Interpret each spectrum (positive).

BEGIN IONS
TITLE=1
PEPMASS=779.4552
57.0343 2 C3H5O+
61.0293 7 C2H5O2+
67.0550 6 C5H7+
69.0343 4 C4H5O+
73.0292 5 C3H5O2+
79.0549 4 C6H7+
81.0342 4 C5H5O+
81.0706 6 C6H9+
85.0291 6 C4H5O2+
91.0394 3 C3H7O3+
91.0547 2 C7H7+
93.0703 4 C7H9+
95.0860 4 C7H11+
97.0289 5 C5H5O2+
101.0237 2 C4H5O3+
105.0704 2 C8H9+
107.0862 2 C8H11+
243.0839 3 C9H16NaO6+
283.1520 5 C13H24NaO5+
501.2298 7 C22H38NaO11+
519.2926 7 C27H44NaO8+
779.4545 100 precursor
END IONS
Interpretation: Likely formula C40H68O13 ([M+Na]+, ion C40H68NaO13+). Energy setting: 27.5.

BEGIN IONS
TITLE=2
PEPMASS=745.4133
55.0551 2 C4H7+
57.0343 1 C3H5O+
61.0293 5 C2H5O2+
67.0551 5 C5H7+
69.0343 4 C4H5O+
73.0292 4 C3H5O2+
79.0549 4 C6H7+
81.0706 5 C6H9+
85.0290 5 C4H5O2+
91.0397 3 C3H7O3+
91.0548 2 C7H7+
93.0705 4 C7H9+
95.0860 4 C7H11+
97.0289 4 C5H5O2+
107.0860 3 C8H11+
135.1170 2 C10H15+
163.1118 2 C11H15O+
243.0838 2 C9H16NaO6+
249.1099 12 C12H18NaO4+
467.1890 5 C21H32NaO10+
519.2928 7 C27H44NaO8+
745.4127 100 precursor
END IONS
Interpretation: Likely formula C39H62O12 ([M+Na]+, ion C39H62NaO12+). Energy setting: 27.5.

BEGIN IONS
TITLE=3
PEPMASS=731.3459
185.0421 1 C6H10NaO5+
203.0533 1 C6H12NaO6+
259.0801 1 C9H16NaO7+
331.1014 2 C12H20NaO9+
347.0945 4 C12H20NaO10+
363.0892 2 C12H20NaO11+
407.2410 2 C21H36NaO6+
421.1339 1 C17H25O12+
437.1284 1
441.2095 2 C20H34NaO9+
443.2252 1 C20H36NaO9+
493.1526 4 C18H30NaO14+
499.2126 1
507.1690 1 C19H32NaO14+
549.2141 1
569.2928 13 C27H46NaO11+
570.2972 1
603.2614 5 C26H44NaO14+
605.2776 1 C26H46NaO14+
633.2731 1 C27H46NaO15+ (loss of C6H10O)
661.2682 2 C28H46NaO16+ (loss of C5H10)
731.3455 100 precursor
END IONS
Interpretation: Likely formula C33H56O16 ([M+Na]+, ion C33H56NaO16+). Energy setting: 27.5.

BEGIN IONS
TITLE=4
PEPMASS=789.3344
108.0811 37 C7H10N+
110.0968 25 C7H12N+
120.0810 25 C8H10N+
136.0757 27 C8H10NO+
138.0914 35 C8H12NO+
166.0863 34 C9H12NO2+
225.1022 32 C14H13N2O+
237.1022 21 C15H13N2O+
239.1177 44 C15H15N2O+
251.1186 42 C16H15N2O+
253.1342 26 C16H17N2O+
265.0979 22 C16H13N2O2+
265.1341 33 C17H17N2O+
267.1133 21 C16H15N2O2+
279.1126 27 C17H15N2O2+
281.1283 28 C17H17N2O2+
285.1233 34 C16H17N2O3+
293.1280 22 C18H17N2O2+
635.2465 27 C33H37N3O10+•
636.2549 78 C33H38N3O10+
667.2730 100 C34H41N3O11+•
668.2805 38 C34H42N3O11+
END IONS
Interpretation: Likely formula C41H48N4O12 ([M+H]+, ion C41H49N4O12+). Energy setting: 27.5.

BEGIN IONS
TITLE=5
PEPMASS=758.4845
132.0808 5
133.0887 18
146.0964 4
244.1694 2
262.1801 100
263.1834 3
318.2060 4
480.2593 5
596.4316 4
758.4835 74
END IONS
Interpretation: Tentative formulas, best first: C43H68NO10+ 0.75. Top candidate: [M+H]+ of C43H67NO10. Assuming C43H68NO10+: fragment formulas: 480.2593 C25H38NO8+, 318.2060 C19H28NO3+, 262.1801 C16H24NO2+, 146.0964 C10H12N+, 132.0808 C9H10N+. Energy setting: 27.5.

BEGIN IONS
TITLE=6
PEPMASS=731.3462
185.0428 1 C6H10NaO5+
203.0525 2 C6H12NaO6+
259.0786 2 C9H16NaO7+
305.0844 1 C10H18NaO9+
319.1014 1 C11H20NaO9+
333.2035 1 C18H30NaO4+
347.0949 4 C12H20NaO10+
363.0891 1 C12H20NaO11+
365.1055 6 C12H22NaO11+
407.2393 1
421.1315 3 C15H26NaO12+
481.2430 1
483.2203 6 C22H36NaO10+
493.1513 1
569.2932 9 C27H46NaO11+
570.2980 1
633.2725 1 C27H46NaO15+ (loss of C6H10O)
645.2727 6 C28H46NaO15+ (loss of C5H10O)
731.3456 100 precursor
END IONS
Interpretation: Likely formula C33H56O16 ([M+Na]+, ion C33H56NaO16+). Energy setting: 27.5.

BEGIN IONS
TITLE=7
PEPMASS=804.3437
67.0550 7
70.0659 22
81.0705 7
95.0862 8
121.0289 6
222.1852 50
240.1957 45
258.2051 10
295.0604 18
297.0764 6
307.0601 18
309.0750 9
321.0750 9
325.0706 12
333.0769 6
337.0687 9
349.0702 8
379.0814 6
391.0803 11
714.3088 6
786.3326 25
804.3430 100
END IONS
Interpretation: Losses from the precursor: H2O to 786.3326. Small ions: 95.0862 C7H11+, 81.0705 C6H9+. Energy setting: 27.5.

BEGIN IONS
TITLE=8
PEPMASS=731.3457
185.0429 1 C6H10NaO5+
203.0523 1 C6H12NaO6+
259.0788 1 C9H16NaO7+
321.1697 1 C18H25O5+
331.1013 1 C12H20NaO9+
347.0945 4 C12H20NaO10+
363.0895 1 C12H20NaO11+
365.1046 1
407.2412 1 C21H36NaO6+
421.1315 1 C15H26NaO12+
457.2037 1 C20H34NaO10+
471.2179 1
481.2390 1
483.2204 3 C22H36NaO10+
493.1530 2 C18H30NaO14+
569.2934 9 C27H46NaO11+
570.2974 1
619.2525 1
633.2684 1
645.2729 5 C28H46NaO15+ (loss of C5H10O)
661.2676 1 C28H46NaO16+ (loss of C5H10)
731.3454 100 precursor
END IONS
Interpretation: Likely formula C33H56O16 ([M+Na]+, ion C33H56NaO16+). Energy setting: 27.5.

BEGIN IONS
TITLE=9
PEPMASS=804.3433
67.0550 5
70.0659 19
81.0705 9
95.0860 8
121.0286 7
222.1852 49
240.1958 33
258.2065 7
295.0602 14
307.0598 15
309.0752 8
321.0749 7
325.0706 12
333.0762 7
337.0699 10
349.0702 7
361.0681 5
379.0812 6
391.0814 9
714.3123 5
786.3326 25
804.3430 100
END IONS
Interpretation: Losses from the precursor: H2O to 786.3326. Small ions: 95.0860 C7H11+, 81.0705 C6H9+. Energy setting: 27.5.

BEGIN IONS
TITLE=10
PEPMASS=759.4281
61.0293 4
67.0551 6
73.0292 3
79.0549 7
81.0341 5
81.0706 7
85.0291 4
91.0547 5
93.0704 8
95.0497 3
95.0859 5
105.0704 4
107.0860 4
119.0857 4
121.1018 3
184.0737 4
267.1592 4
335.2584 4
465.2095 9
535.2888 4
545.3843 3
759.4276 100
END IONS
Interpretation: Small ions: 121.1018 C9H13+, 119.0857 C9H11+, 107.0860 C8H11+, 105.0704 C8H9+, 95.0859 C7H11+, 95.0497 C6H7O+, 93.0704 C7H9+, 91.0547 C7H7+, 81.0341 C5H5O+. Commonly read as 91.0547 (benzyl or tropylium), though other structures fit. Energy setting: 27.5.

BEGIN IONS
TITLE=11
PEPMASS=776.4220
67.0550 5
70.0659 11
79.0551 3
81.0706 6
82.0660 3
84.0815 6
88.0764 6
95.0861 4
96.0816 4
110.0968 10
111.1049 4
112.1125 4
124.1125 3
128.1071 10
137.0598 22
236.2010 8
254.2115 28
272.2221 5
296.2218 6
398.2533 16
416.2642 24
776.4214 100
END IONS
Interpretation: Small ions: 128.1071 C7H14NO+, 124.1125 C8H14N+, 112.1125 C7H14N+, 110.0968 C7H12N+, 95.0861 C7H11+. Energy setting: 27.5.

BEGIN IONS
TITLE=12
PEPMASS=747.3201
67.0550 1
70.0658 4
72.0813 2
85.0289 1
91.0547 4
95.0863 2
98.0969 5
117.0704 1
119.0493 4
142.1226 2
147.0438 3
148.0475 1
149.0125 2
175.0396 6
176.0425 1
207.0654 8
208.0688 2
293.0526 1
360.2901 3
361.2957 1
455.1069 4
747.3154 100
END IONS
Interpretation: Small ions: 142.1226 C8H16NO+, 117.0704 C9H9+, 98.0969 C6H12N+, 91.0547 C7H7+, 85.0289 C4H5O2+, 72.0813 C4H10N+, 70.0658 C4H8N+. Commonly read as 91.0547 (benzyl or tropylium), 70.0658 (proline immonium), though other structures fit. Energy setting: 27.5.

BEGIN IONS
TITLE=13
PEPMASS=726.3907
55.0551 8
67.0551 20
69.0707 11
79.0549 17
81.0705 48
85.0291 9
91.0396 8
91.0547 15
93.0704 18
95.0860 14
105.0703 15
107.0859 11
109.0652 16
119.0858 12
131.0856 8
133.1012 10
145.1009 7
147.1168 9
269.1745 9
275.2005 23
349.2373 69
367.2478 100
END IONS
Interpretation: Small ions: 147.1168 C11H15+, 145.1009 C11H13+, 133.1012 C10H13+, 131.0856 C10H11+, 119.0858 C9H11+, 109.0652 C7H9O+, 107.0859 C8H11+, 105.0703 C8H9+, 95.0860 C7H11+, 93.0704 C7H9+, 91.0547 C7H7+, 91.0396 C3H7O3+. Energy setting: 27.5.

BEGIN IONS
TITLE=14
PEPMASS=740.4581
55.0551 11 C4H7+
57.0344 9 C3H5O+
67.0551 39 C5H7+
69.0707 11 C5H9+
79.0549 38 C6H7+
81.0705 46 C6H9+
91.0547 14 C7H7+
93.0704 52 C7H9+
95.0861 54 C7H11+
105.0704 13 C8H9+
107.0859 36 C8H11+
109.1016 11 C8H13+
117.0702 9 C9H9+
119.0858 15 C9H11+
121.1013 19 C9H13+
135.1169 52 C10H15+
145.1012 28 C11H13+
163.1118 60 C11H15O+
227.1277 79 C12H19O4+
283.1539 100 C15H23O5+
335.2580 96 C21H35O3+
543.3683 90 C33H51O6+
END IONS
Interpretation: Best ion formula, uncertain: C39H66NO12+. Energy setting: 27.5.

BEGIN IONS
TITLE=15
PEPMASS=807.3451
110.0967 11 C7H12N+
138.0913 17 C8H12NO+
166.0863 29 C9H12NO2+
239.1177 12 C15H15N2O+
251.1177 13 C16H15N2O+
263.1177 12 C17H15N2O+
265.1333 19 C17H17N2O+
281.1282 12 C17H17N2O2+
299.1388 14 C17H19N2O3+
309.1231 63 C18H17N2O3+
311.1386 22 C18H19N2O3+
327.1337 83 C18H19N2O4+
337.1181 12 C19H17N2O4+
339.1336 13 C19H19N2O4+
369.1443 34 C20H21N2O5+
371.1600 34 C20H23N2O5+
448.1859 19 C25H26N3O5+
460.1866 35 C26H26N3O5+
480.2130 48 C26H30N3O6+
492.2127 100 C27H30N3O6+
613.2652 35
645.2912 12
END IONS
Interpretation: [M+H]+ of C41H50N4O13; a weak lead is C=CC1=C(C)C(Cc2[nH]c(C3c4[nH]c(Cc5[nH]c(C=O)c(C)c5CCOC5OC(CO)C(O)C(O)C5O)c(C)c4C(=O)C3C(=O)OC)c(CCC(=O)O)c2C)NC1=O or something close to it. Class: Tetrapyrroles and derivatives. Energy setting: 27.5.
Chance of each structure for C41H50N4O13 [M+H]+: C=CC1=C(C)C(Cc2[nH]c(C3c4[nH]c(Cc5[nH]c(C=O)c(C)c5CCOC5OC(CO)C(O)C(O)C5O)c(C)c4C(=O)C3C(=O)OC)c(CCC(=O)O)c2C)NC1=O (54%); something else (46%)

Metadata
Organism listed for the study: Pinellia ternata
Mass spectrometer: Q Exactive
Project: Reference metabolome of Pinellia ternata, several tissues, redundant spectra removed
